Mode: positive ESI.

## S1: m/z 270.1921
70.065:7[C4H8N+] 86.096:6[C5H12N+ (C7H12N4O2 lost)] 95.060:3 98.060:7[C5H8NO+ (C7H16N4O lost)] 110.071:6[C5H8N3+ (C7H16N2O2 lost)] 112.076:7[C6H10NO+ (C6H14N4O lost)] 166.123:4 169.097:4[C8H13N2O2+ (C4H11N3 lost)] 182.166:3 183.149:29[C10H19N2O+ (C2H5N3O lost)] 210.160:2 211.144:100[C11H19N2O2+ (CH5N3 lost)] 212.147:8 230.042:5 253.167:15[C12H21N4O2+ (NH3 lost)] 270.192:97[precursor]
Assignment: Tentatively cyclo(L-Leu-Arg), CC(C)CC1NC(=O)C(CCCNC(=N)N)NC1=O or a related isomer (C12H23N5O2, [M+H]+). Confidence 0.51. RT 0.7 min.
Ranked candidates for C12H23N5O2 [M+H]+: cyclo(L-Leu-Arg), CC(C)CC1NC(=O)C(CCCNC(=N)N)NC1=O: 36%; CCC(C)C1NC(=O)C(CCCNC(=N)N)NC1=O (in silico): 8%; not listed: 56%

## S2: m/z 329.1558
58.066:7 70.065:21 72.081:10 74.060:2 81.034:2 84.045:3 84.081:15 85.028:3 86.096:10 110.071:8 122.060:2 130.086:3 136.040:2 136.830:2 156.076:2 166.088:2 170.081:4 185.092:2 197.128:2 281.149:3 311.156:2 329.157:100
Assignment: Low-mass fragments fit 130.086 C6H12NO2+, 122.060 C7H8NO+, 110.071 C5H8N3+, 86.096 C5H12N+, 85.028 C4H5O2+, 84.081 C5H10N+, 84.045 C4H6NO+, 81.034 C5H5O+, 74.060 C3H8NO+, 72.081 C4H10N+, 70.065 C4H8N+, 58.066 C3H8N+. RT 0.7 min.

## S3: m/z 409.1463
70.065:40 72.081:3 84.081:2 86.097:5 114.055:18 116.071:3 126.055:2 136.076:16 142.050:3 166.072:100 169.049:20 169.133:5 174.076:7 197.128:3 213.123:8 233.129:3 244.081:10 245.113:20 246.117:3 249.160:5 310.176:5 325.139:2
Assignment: Formula candidates: C16H21N6O7+, score 0.33. Low-mass fragments fit 166.072 C6H8N5O+, 136.076 C8H10NO+, 114.055 C5H8NO2+, 70.065 C4H8N+. RT 0.7 min.

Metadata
Organism or sample type: Homo sapiens
Acquired on: Q Exactive
Preparation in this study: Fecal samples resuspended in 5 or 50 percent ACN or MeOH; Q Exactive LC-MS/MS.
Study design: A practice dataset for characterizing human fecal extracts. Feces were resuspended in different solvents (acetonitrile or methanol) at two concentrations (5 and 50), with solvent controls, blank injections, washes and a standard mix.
Material: feces
Extract: 5% acetonitrile
Study: Fecal characterization test dataset
Repository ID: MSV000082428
